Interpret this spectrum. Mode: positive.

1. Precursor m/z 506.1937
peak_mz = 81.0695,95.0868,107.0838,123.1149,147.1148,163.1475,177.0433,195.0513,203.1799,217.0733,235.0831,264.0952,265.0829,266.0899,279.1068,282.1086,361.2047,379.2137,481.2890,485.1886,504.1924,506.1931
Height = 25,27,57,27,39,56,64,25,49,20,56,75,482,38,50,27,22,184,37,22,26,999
annotation = C6H9+,C7H11+,-,-,-,C12H19+,-,-,-,-,-,-,C15H14NaO3+,-,-,C15H17NNaO3+,-,-,-,-,-,precursor
-> Tentative composition C30H29NNaO5+. Another ion of the same compound would help confirm this. RT 8.1 min.

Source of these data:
Sample origin: Citrus sinensis
Instrument: maXis 4G
Preparation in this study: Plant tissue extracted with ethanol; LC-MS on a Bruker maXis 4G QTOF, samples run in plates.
Strain: Parson Brown
Health: Survivor
Genotype: rootstock: Sour Orange
Hlb disease rating: 1.5
Material: Roots
Title: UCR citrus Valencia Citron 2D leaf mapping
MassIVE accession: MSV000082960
